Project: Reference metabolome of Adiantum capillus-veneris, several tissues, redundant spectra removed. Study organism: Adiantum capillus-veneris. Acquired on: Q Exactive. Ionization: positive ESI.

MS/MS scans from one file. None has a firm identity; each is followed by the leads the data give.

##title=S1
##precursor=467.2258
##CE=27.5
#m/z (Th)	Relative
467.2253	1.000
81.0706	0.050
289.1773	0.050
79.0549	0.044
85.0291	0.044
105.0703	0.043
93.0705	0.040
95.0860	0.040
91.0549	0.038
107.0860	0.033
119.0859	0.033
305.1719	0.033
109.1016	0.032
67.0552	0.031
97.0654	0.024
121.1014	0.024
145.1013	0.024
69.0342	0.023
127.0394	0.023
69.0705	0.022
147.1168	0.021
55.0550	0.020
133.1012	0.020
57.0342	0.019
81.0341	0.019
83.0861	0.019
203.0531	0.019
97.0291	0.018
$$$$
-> Low-mass fragments fit 147.1168 C11H15+, 145.1013 C11H13+, 133.1012 C10H13+, 127.0394 C6H7O3+, 121.1014 C9H13+, 119.0859 C9H11+, 109.1016 C8H13+, 107.0860 C8H11+, 105.0703 C8H9+, 97.0654 C6H9O+, 97.0291 C5H5O2+, 95.0860 C7H11+, 93.0705 C7H9+, 91.0549 C7H7+, 85.0291 C4H5O2+, 83.0861 C6H11+, 81.0706 C6H9+, 81.0341 C5H5O+, 79.0549 C6H7+, 69.0705 C5H9+. No formula scored well. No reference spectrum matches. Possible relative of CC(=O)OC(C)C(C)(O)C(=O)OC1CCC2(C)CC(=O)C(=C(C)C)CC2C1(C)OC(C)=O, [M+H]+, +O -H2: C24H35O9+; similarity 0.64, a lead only.

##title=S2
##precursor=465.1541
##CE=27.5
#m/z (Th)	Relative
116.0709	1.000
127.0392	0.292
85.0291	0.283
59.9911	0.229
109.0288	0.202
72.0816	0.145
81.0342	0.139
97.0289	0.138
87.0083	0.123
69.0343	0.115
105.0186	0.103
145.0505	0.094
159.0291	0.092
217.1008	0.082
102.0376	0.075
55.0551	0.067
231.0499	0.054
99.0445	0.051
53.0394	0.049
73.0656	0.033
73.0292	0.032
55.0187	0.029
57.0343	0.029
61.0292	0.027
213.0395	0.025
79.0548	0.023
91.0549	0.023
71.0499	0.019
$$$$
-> Low-mass fragments fit 159.0291 C6H7O5+, 127.0392 C6H7O3+, 116.0709 C5H10NO2+, 109.0288 C6H5O2+, 105.0186 C3H5O4+, 99.0445 C5H7O2+, 97.0289 C5H5O2+, 87.0083 C3H3O3+, 85.0291 C4H5O2+. No formula scored well. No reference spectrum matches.

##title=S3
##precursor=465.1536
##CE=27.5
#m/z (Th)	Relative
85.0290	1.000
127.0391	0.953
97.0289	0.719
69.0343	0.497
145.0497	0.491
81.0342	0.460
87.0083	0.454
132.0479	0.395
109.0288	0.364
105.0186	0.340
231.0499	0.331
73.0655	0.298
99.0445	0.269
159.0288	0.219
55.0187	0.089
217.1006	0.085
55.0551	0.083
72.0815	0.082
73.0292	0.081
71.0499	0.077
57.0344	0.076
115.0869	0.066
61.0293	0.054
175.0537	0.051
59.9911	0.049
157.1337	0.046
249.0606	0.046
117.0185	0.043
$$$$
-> Low-mass fragments fit 145.0497 C6H9O4+, 127.0391 C6H7O3+, 115.0869 C5H11N2O+, 109.0288 C6H5O2+, 105.0186 C3H5O4+, 99.0445 C5H7O2+, 97.0289 C5H5O2+, 87.0083 C3H3O3+, 85.0290 C4H5O2+, 81.0342 C5H5O+. Candidate ion formulas, none certain: C26H25O8+ 0.23; C18H29N2O10S+ 0.11. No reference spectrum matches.

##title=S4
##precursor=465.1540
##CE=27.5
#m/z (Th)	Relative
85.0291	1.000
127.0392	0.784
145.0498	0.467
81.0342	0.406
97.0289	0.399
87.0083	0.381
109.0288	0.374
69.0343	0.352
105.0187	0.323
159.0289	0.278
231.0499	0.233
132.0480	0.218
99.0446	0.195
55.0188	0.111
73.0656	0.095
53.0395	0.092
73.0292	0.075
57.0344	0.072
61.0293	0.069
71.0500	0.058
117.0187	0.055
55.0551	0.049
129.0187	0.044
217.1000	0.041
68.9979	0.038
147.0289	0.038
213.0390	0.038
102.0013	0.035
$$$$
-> Candidate ion formulas, none certain: C26H25O8+ 0.74. If C26H25O8+: main product ions: 231.0499 C9H11O7+, 159.0289 C6H7O5+, 145.0498 C6H9O4+, 129.0187 C5H5O4+, 127.0392 C6H7O3+, 117.0187 C4H5O4+, 109.0288 C6H5O2+, 105.0187 C3H5O4+, 99.0446 C5H7O2+, 97.0289 C5H5O2+, 87.0083 C3H3O3+, 85.0291 C4H5O2+, 81.0342 C5H5O+, 73.0656 C4H9O+, 73.0292 C3H5O2+, 71.0500 C4H7O+, 69.0343 C4H5O+, 61.0293 C2H5O2+, 57.0344 C3H5O+, 55.0551 C4H7+, 55.0188 C3H3O+, 53.0395 C4H5+. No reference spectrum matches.

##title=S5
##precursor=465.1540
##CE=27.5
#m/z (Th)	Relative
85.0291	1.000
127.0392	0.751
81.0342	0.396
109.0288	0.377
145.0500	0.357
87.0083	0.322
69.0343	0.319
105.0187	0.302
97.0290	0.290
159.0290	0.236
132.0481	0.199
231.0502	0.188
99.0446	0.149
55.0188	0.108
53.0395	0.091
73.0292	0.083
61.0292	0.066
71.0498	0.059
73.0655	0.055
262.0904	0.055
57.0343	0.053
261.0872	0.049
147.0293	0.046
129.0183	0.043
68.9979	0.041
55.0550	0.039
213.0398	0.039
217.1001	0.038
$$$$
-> Low-mass fragments fit 159.0290 C6H7O5+, 145.0500 C6H9O4+, 127.0392 C6H7O3+, 109.0288 C6H5O2+, 105.0187 C3H5O4+, 99.0446 C5H7O2+, 97.0290 C5H5O2+, 87.0083 C3H3O3+, 85.0291 C4H5O2+, 71.0498 C4H7O+. No formula scored well. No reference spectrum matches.

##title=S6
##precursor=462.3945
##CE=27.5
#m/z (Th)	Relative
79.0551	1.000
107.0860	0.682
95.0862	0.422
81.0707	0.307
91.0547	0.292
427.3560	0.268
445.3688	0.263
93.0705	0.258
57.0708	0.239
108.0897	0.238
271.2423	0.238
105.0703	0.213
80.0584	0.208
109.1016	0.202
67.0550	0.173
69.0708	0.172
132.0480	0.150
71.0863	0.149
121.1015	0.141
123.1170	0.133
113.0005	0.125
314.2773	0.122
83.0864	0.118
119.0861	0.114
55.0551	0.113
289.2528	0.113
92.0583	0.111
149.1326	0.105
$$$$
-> C29H52NO3+; most likely C29H48O3 as [M+NH4]+. No structure assigned.
Annotated peaks: 55.0551 = C4H7+; 57.0708 = C4H9+; 67.0550 = C5H7+; 69.0708 = C5H9+; 71.0863 = C5H11+; 79.0551 = C6H7+; 81.0707 = C6H9+; 83.0864 = C6H11+; 91.0547 = C7H7+; 93.0705 = C7H9+; 95.0862 = C7H11+; 105.0703 = C8H9+; 107.0860 = C8H11+; 109.1016 = C8H13+; 119.0861 = C9H11+; 121.1015 = C9H13+; 123.1170 = C9H15+; 149.1326 = C11H17+; 271.2423 = C20H31+ (C9H21NO3 lost); 289.2528 = C20H33O+ (C9H19NO2 lost); 445.3688 = C29H49O3+ (NH3 lost)

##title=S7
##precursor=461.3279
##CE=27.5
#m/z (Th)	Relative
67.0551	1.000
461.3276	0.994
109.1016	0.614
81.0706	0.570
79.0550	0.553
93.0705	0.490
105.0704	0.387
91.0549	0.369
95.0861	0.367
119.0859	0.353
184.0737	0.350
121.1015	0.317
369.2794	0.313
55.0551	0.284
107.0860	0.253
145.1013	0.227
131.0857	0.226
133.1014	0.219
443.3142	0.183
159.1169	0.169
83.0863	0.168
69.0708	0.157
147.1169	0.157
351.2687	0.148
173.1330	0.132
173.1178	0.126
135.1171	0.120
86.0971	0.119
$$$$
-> Low-mass fragments fit 173.1330 C13H17+, 173.1178 C9H17O3+, 159.1169 C12H15+, 147.1169 C11H15+, 145.1013 C11H13+, 135.1171 C10H15+, 133.1014 C10H13+, 131.0857 C10H11+, 121.1015 C9H13+, 119.0859 C9H11+, 109.1016 C8H13+, 107.0860 C8H11+, 105.0704 C8H9+, 95.0861 C7H11+, 93.0705 C7H9+, 91.0549 C7H7+, 86.0971 C5H12N+. No formula scored well. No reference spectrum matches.

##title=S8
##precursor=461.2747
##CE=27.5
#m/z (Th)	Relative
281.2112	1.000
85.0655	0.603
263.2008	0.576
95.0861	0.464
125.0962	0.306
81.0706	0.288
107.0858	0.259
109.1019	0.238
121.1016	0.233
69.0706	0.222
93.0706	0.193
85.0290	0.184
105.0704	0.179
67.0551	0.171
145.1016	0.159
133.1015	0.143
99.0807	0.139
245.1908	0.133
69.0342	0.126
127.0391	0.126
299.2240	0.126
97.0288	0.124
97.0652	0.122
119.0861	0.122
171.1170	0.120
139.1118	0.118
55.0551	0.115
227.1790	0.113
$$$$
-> Tentative composition C23H41O9+.
Annotated peaks: 55.0551 = C4H7+; 67.0551 = C5H7+; 69.0342 = C4H5O+; 69.0706 = C5H9+; 81.0706 = C6H9+; 85.0290 = C4H5O2+; 85.0655 = C5H9O+; 93.0706 = C7H9+; 95.0861 = C7H11+; 97.0288 = C5H5O2+; 97.0652 = C6H9O+; 99.0807 = C6H11O+; 105.0704 = C8H9+; 107.0858 = C8H11+; 109.1019 = C8H13+; 119.0861 = C9H11+; 121.1016 = C9H13+; 125.0962 = C8H13O+; 127.0391 = C6H7O3+; 133.1015 = C10H13+; 139.1118 = C9H15O+; 145.1016 = C11H13+; 171.1170 = C13H15+; 245.1908 = C17H25O+; 263.2008 = C17H27O2+ (C6H14O7 lost); 281.2112 = C17H29O3+ (C6H12O6 lost)

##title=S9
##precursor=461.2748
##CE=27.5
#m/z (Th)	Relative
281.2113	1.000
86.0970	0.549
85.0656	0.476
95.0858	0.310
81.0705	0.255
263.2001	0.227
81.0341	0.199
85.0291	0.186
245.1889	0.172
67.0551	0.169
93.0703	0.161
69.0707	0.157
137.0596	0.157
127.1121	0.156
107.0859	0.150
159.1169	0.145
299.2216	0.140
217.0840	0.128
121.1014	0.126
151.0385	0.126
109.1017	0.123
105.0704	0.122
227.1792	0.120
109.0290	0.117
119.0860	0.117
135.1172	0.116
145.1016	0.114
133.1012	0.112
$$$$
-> Neutral losses: C6H10O5 to 299.2216, C6H12O6 to 281.2113. Low-mass fragments fit 159.1169 C12H15+, 145.1016 C11H13+, 135.1172 C10H15+, 133.1012 C10H13+, 127.1121 C8H15O+, 121.1014 C9H13+, 119.0860 C9H11+, 109.1017 C8H13+, 109.0290 C6H5O2+, 107.0859 C8H11+, 105.0704 C8H9+, 95.0858 C7H11+, 93.0703 C7H9+, 86.0970 C5H12N+, 85.0291 C4H5O2+, 81.0705 C6H9+, 81.0341 C5H5O+. No formula scored well. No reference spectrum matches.

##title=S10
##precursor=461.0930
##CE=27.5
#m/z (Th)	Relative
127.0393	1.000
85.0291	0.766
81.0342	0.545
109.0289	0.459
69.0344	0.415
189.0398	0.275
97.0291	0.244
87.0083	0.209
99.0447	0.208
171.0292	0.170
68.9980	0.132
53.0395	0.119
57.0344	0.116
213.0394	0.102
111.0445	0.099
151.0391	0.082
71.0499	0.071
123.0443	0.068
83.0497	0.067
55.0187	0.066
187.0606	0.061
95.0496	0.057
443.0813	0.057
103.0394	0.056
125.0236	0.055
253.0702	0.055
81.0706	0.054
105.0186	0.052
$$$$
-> Tentative composition C18H21O14+.
Annotated peaks: 53.0395 = C4H5+; 55.0187 = C3H3O+; 57.0344 = C3H5O+; 68.9980 = C3HO2+; 69.0344 = C4H5O+; 71.0499 = C4H7O+; 81.0342 = C5H5O+; 81.0706 = C6H9+; 83.0497 = C5H7O+; 85.0291 = C4H5O2+; 87.0083 = C3H3O3+; 95.0496 = C6H7O+; 97.0291 = C5H5O2+; 99.0447 = C5H7O2+; 103.0394 = C4H7O3+; 105.0186 = C3H5O4+; 109.0289 = C6H5O2+; 111.0445 = C6H7O2+; 123.0443 = C7H7O2+; 125.0236 = C6H5O3+; 127.0393 = C6H7O3+; 151.0391 = C8H7O3+; 171.0292 = C7H7O5+; 187.0606 = C8H11O5+; 189.0398 = C7H9O6+; 213.0394 = C9H9O6+

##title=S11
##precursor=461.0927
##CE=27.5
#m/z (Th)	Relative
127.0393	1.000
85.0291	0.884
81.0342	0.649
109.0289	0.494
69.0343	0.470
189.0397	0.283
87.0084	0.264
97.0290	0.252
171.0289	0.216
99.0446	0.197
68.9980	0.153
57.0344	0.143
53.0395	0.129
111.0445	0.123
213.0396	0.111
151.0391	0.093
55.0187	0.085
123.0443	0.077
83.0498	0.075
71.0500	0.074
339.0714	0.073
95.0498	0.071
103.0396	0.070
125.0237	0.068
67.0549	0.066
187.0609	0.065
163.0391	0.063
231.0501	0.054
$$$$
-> Tentative composition C18H21O14+.
Annotated peaks: 53.0395 = C4H5+; 55.0187 = C3H3O+; 57.0344 = C3H5O+; 67.0549 = C5H7+; 68.9980 = C3HO2+; 69.0343 = C4H5O+; 71.0500 = C4H7O+; 81.0342 = C5H5O+; 83.0498 = C5H7O+; 85.0291 = C4H5O2+; 87.0084 = C3H3O3+; 95.0498 = C6H7O+; 97.0290 = C5H5O2+; 99.0446 = C5H7O2+; 103.0396 = C4H7O3+; 109.0289 = C6H5O2+; 111.0445 = C6H7O2+; 123.0443 = C7H7O2+; 125.0237 = C6H5O3+; 127.0393 = C6H7O3+; 151.0391 = C8H7O3+; 163.0391 = C9H7O3+; 171.0289 = C7H7O5+; 187.0609 = C8H11O5+; 189.0397 = C7H9O6+; 213.0396 = C9H9O6+; 231.0501 = C9H11O7+; 339.0714 = C15H15O9+ (C3H6O5 lost)

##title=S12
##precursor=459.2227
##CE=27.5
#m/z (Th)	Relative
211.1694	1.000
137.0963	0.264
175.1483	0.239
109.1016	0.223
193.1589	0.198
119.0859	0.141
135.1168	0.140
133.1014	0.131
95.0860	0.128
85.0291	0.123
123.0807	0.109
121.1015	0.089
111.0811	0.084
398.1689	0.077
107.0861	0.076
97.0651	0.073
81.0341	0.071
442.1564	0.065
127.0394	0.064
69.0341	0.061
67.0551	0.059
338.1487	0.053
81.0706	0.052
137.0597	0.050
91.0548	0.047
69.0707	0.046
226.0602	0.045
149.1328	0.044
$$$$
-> Tentatively CC1=CC(=O)CC(C)(C)C1CCC(C)OC1OC(COC(=O)CC(=O)O)C(O)C(O)C1O or a related isomer (C22H34O10, [M+H]+).
Annotated peaks: 67.0551 = C5H7+; 69.0341 = C4H5O+; 69.0707 = C5H9+; 81.0341 = C5H5O+; 81.0706 = C6H9+; 85.0291 = C4H5O2+; 91.0548 = C7H7+; 95.0860 = C7H11+; 97.0651 = C6H9O+; 107.0861 = C8H11+; 109.1016 = C8H13+; 111.0811 = C7H11O+; 119.0859 = C9H11+; 121.1015 = C9H13+; 123.0807 = C8H11O+; 127.0394 = C6H7O3+; 133.1014 = C10H13+; 135.1168 = C10H15+; 137.0597 = C8H9O2+; 137.0963 = C9H13O+; 149.1328 = C11H17+; 175.1483 = C13H19+; 193.1589 = C13H21O+; 211.1694 = C13H23O2+
Possible structures for C22H34O10 [M+H]+ (probability): CC1=CC(=O)CC(C)(C)C1CCC(C)OC1OC(COC(=O)CC(=O)O)C(O)C(O)C1O, p=66%; other, p=34%

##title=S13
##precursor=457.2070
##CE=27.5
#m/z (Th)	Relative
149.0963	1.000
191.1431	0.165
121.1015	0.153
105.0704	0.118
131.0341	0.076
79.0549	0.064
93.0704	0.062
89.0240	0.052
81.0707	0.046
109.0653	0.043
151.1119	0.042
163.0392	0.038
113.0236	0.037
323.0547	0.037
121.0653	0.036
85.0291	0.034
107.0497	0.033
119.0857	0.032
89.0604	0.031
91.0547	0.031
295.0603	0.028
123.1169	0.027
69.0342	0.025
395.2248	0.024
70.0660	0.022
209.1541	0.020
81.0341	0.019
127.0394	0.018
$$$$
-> Tentative composition C22H33O10+.
Annotated peaks: 79.0549 = C6H7+; 81.0707 = C6H9+; 89.0240 = C3H5O3+; 93.0704 = C7H9+; 105.0704 = C8H9+; 109.0653 = C7H9O+; 121.1015 = C9H13+; 131.0341 = C5H7O4+; 149.0963 = C10H13O+; 151.1119 = C10H15O+; 191.1431 = C13H19O+

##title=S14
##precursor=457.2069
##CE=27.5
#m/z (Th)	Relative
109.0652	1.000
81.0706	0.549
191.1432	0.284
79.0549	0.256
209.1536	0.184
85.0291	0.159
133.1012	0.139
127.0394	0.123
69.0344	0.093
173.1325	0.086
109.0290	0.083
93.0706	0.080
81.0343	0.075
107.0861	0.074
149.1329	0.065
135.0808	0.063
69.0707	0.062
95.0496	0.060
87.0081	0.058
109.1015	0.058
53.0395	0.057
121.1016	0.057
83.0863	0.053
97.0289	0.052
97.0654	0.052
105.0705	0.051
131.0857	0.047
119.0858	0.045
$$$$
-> C22H33O10+; most likely C22H32O10 as [M+H]+. No structure assigned.
Annotated peaks: 53.0395 = C4H5+; 69.0344 = C4H5O+; 69.0707 = C5H9+; 79.0549 = C6H7+; 81.0343 = C5H5O+; 81.0706 = C6H9+; 83.0863 = C6H11+; 85.0291 = C4H5O2+; 87.0081 = C3H3O3+; 93.0706 = C7H9+; 95.0496 = C6H7O+; 97.0289 = C5H5O2+; 97.0654 = C6H9O+; 105.0705 = C8H9+; 107.0861 = C8H11+; 109.0290 = C6H5O2+; 109.0652 = C7H9O+; 109.1015 = C8H13+; 119.0858 = C9H11+; 121.1016 = C9H13+; 127.0394 = C6H7O3+; 131.0857 = C10H11+; 133.1012 = C10H13+; 135.0808 = C9H11O+; 149.1329 = C11H17+; 173.1325 = C13H17+; 191.1432 = C13H19O+; 209.1536 = C13H21O2+
Possible structures for C22H32O10 [M+H]+ (probability): CC1=CC(=O)CC(C)(C)C1C=CC(C)OC1OC(COC(=O)CC(=O)O)C(O)C(O)C1O (in silico), p=8%; CC(=O)C=CC1=C(C)CC(OC2OC(COC(=O)CC(=O)O)C(O)C(O)C2O)CC1(C)C (in silico), p=4%; other, p=88%

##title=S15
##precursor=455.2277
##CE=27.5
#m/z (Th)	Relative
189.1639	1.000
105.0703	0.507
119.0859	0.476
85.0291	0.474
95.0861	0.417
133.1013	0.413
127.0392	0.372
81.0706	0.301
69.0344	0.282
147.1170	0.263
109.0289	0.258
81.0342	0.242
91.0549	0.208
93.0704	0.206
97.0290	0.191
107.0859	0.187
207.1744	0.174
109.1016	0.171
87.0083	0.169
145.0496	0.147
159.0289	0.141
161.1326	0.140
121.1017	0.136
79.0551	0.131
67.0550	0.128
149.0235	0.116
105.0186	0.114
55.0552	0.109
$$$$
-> Tentative composition C23H35O9+.
Annotated peaks: 55.0552 = C4H7+; 67.0550 = C5H7+; 69.0344 = C4H5O+; 79.0551 = C6H7+; 81.0342 = C5H5O+; 81.0706 = C6H9+; 85.0291 = C4H5O2+; 87.0083 = C3H3O3+; 91.0549 = C7H7+; 93.0704 = C7H9+; 95.0861 = C7H11+; 97.0290 = C5H5O2+; 105.0186 = C3H5O4+; 105.0703 = C8H9+; 107.0859 = C8H11+; 109.0289 = C6H5O2+; 109.1016 = C8H13+; 119.0859 = C9H11+; 121.1017 = C9H13+; 127.0392 = C6H7O3+; 133.1013 = C10H13+; 145.0496 = C6H9O4+; 147.1170 = C11H15+; 149.0235 = C8H5O3+; 159.0289 = C6H7O5+; 161.1326 = C12H17+; 189.1639 = C14H21+; 207.1744 = C14H23O+
